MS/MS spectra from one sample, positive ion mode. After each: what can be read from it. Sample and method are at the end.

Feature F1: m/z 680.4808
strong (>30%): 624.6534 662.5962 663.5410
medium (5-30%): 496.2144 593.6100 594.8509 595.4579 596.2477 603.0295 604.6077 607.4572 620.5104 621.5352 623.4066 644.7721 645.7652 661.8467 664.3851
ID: Best ion formula, uncertain: C42H67NO4P+. This ion alone may not settle the call. RT 5104 s.

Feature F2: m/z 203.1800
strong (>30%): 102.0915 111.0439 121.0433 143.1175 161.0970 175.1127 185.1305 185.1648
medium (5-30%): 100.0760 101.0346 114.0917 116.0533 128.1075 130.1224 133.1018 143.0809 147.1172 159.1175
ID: Precursor loses C4H8 to 147.1172. Low-mass fragments fit 159.1175 C12H15+, 147.1172 C11H15+, 133.1018 C10H13+. RT 5118 s.

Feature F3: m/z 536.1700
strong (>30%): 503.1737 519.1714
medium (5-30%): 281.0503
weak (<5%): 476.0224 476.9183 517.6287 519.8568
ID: Reads as siloxane background ion. A better scan would help confirm this. Confidence 0.93. RT 5152 s.

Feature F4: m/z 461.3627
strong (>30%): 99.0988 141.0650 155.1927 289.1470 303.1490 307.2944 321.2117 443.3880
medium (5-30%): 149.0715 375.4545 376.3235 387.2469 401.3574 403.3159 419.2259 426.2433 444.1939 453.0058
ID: Best ion formula, uncertain: C29H49O4+. A better scan would help confirm this. Much of the strong signal is not assigned to this ion. RT 5108 s.

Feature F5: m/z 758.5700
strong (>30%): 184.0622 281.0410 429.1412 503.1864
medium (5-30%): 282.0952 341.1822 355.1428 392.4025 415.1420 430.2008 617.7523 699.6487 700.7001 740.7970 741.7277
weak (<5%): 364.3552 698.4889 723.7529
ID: Best ion formula, uncertain: C42H81NO8P+. A better scan would help confirm this. RT 5067 s.

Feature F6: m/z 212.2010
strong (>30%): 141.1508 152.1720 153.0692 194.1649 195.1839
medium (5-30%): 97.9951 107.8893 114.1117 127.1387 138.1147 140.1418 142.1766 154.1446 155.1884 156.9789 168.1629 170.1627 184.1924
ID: Best ion formula, uncertain: C13H26NO+. Much of the strong signal is not assigned to this ion. RT 5110 s.

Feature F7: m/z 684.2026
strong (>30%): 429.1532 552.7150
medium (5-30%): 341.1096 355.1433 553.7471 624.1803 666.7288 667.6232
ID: Reads as siloxane background ion. A better scan would help confirm this. Confidence 0.93. RT 5170 s.

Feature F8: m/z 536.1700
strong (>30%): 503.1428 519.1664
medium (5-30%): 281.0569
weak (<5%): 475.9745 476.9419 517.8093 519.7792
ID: Reads as siloxane background ion. A better scan would help confirm this. Confidence 0.93. RT 5087 s.

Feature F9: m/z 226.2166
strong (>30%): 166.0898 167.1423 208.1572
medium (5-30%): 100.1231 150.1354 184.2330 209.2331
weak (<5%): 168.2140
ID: Best ion formula, uncertain: C14H28NO+. Much of the strong signal is not assigned to this ion. RT 5099 s.

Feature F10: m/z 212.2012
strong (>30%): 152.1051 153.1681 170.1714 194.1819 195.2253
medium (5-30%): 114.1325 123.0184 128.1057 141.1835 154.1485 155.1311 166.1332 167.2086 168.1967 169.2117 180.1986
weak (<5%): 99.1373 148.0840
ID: Best ion formula, uncertain: C13H26NO+. A better scan would help confirm this. Much of the strong signal is not assigned to this ion. RT 5178 s.

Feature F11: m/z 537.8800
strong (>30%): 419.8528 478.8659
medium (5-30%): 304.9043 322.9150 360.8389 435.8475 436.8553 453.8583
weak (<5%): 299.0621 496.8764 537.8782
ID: Reads as inorganic or metal-containing ion. Confidence 0.80. RT 5187 s.

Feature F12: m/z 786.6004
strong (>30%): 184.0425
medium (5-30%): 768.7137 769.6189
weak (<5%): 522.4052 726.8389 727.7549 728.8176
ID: Best ion formula, uncertain: C44H85NO8P+. RT 5165 s.

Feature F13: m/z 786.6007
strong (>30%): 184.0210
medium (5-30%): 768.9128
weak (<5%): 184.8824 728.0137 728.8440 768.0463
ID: Best ion formula, uncertain: C44H85NO8P+. A better scan would help confirm this. RT 5098 s.

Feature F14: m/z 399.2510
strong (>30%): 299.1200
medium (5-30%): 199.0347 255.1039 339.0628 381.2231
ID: Composition C18H40O7P+; not identified further. A better scan would help confirm this. Much of the strong signal is not assigned to this ion. RT 5127 s.

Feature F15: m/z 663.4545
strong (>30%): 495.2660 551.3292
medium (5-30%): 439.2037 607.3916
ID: [M+H]+ of C42H63O4P, probably Tris(2,4-di-tert-butylphenyl)phosphate, CC(C)(C)c1ccc(OP(=O)(Oc2ccc(C(C)(C)C)cc2C(C)(C)C)Oc2ccc(C(C)(C)C)cc2C(C)(C)C)c(C(C)(C)C)c1. Likely class: Organic phosphoric acids and derivatives. Confidence 0.80. RT 5172 s.
Peak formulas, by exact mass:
- 439.2037 C26H32O4P+
- 495.2660 C30H40O4P+
- 551.3292 C34H48O4P+
- 607.3916 C38H56O4P+ (C4H8 lost)
Ranked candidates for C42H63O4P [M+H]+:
- Tris(2,4-di-tert-butylphenyl)phosphate, CC(C)(C)c1ccc(OP(=O)(Oc2ccc(C(C)(C)C)cc2C(C)(C)C)Oc2ccc(C(C)(C)C)cc2C(C)(C)C)c(C(C)(C)C)c1 (0.80)
- tris(3,5-ditert-butylphenyl) phosphate, CC(C)(C)c1cc(OP(=O)(Oc2cc(C(C)(C)C)cc(C(C)(C)C)c2)Oc2cc(C(C)(C)C)cc(C(C)(C)C)c2)cc(C(C)(C)C)c1 (0.04)
- other (0.16)

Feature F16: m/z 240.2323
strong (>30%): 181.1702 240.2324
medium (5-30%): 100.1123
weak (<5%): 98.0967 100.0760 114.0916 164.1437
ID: Best ion formula, uncertain: C15H30NO+. RT 5072 s.

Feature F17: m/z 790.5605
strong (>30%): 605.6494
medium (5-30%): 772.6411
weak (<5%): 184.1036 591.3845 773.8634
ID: Composition C42H81NO10P+; not identified further. A better scan would help confirm this. Much of the strong signal is not assigned to this ion. RT 5156 s.

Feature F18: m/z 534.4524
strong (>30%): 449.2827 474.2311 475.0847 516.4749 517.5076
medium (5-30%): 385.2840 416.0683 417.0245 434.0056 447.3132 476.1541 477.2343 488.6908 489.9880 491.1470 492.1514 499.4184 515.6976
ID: Best ion formula, uncertain: C33H60NO4+. RT 5181 s.

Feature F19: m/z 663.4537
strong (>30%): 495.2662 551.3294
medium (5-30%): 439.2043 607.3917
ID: [M+H]+ of C42H63O4P, probably Tris(2,4-di-tert-butylphenyl)phosphate, CC(C)(C)c1ccc(OP(=O)(Oc2ccc(C(C)(C)C)cc2C(C)(C)C)Oc2ccc(C(C)(C)C)cc2C(C)(C)C)c(C(C)(C)C)c1. Likely class: Organic phosphoric acids and derivatives. Confidence 0.80. RT 5105 s.
Peak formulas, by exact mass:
- 439.2043 C26H32O4P+
- 495.2662 C30H40O4P+
- 551.3294 C34H48O4P+
- 607.3917 C38H56O4P+ (C4H8 lost)
Ranked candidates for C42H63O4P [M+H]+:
- Tris(2,4-di-tert-butylphenyl)phosphate, CC(C)(C)c1ccc(OP(=O)(Oc2ccc(C(C)(C)C)cc2C(C)(C)C)Oc2ccc(C(C)(C)C)cc2C(C)(C)C)c(C(C)(C)C)c1 (0.80)
- tris(3,5-ditert-butylphenyl) phosphate, CC(C)(C)c1cc(OP(=O)(Oc2cc(C(C)(C)C)cc(C(C)(C)C)c2)Oc2cc(C(C)(C)C)cc(C(C)(C)C)c2)cc(C(C)(C)C)c1 (0.04)
- other (0.16)

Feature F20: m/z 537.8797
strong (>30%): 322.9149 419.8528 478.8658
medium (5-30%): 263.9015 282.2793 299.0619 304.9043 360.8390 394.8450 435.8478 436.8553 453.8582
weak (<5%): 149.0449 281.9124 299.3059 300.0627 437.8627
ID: Reads as inorganic or metal-containing ion. Confidence 0.80. RT 5120 s.

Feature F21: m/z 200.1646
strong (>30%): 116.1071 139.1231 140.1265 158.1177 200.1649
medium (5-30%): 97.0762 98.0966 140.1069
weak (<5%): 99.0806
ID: Ion C11H22NO2+, likely [M+H]+ of C11H21NO2; structure open. Confidence 0.74. RT 5106 s.
Peak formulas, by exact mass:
- 98.0966 C6H12N+
- 116.1071 C6H14NO+ (C5H8O lost)
- 140.1069 C8H14NO+ (C3H8O lost)
- 158.1177 C8H16NO2+ (C3H6 lost)
- 200.1649 C11H22NO2+ (precursor)

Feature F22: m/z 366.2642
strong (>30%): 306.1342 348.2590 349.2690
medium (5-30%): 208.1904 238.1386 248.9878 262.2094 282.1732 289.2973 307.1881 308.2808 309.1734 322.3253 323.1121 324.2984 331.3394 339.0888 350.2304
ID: Best ion formula, uncertain: C21H36NO4+. RT 5191 s.

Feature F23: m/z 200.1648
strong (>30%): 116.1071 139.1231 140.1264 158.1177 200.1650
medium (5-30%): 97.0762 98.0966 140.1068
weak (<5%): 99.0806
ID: Ion C11H22NO2+, likely [M+H]+ of C11H21NO2; structure open. Confidence 0.74. RT 5174 s.
Peak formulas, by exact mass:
- 98.0966 C6H12N+
- 116.1071 C6H14NO+ (C5H8O lost)
- 140.1068 C8H14NO+ (C3H8O lost)
- 158.1177 C8H16NO2+ (C3H6 lost)
- 200.1650 C11H22NO2+ (precursor)

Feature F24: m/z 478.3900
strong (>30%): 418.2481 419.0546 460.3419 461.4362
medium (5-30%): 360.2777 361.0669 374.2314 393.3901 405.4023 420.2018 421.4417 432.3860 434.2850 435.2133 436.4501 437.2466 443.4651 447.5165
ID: Best ion formula, uncertain: C29H52NO4+. Much of the strong signal is not assigned to this ion. RT 5149 s.

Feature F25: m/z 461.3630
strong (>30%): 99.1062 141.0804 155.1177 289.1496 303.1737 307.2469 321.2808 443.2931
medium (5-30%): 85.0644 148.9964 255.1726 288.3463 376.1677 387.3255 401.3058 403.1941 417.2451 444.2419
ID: Best ion formula, uncertain: C29H49O4+. A better scan would help confirm this. Much of the strong signal is not assigned to this ion. RT 5177 s.

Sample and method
Organism or sample type: Homo sapiens
Mass spectrometer: LTQ Orbitrap Velos
Study design: Lipidomics of primary human airway epithelial cells infected with recombinant icMERS-CoV or mock-treated, sampled over a 0 to 48 h time course. The design compares infected with time-matched mock cells to define the host lipid response.
Extract: MPLEx chloroform/methanol, lipid phase
Treatment: icMERS-CoV infection
Material: primary human airway epithelial cells
Time: 36 h
Method: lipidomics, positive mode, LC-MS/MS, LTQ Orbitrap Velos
Dataset: Primary human airway epithelial cells lipidome response to an icMERS coronavirus
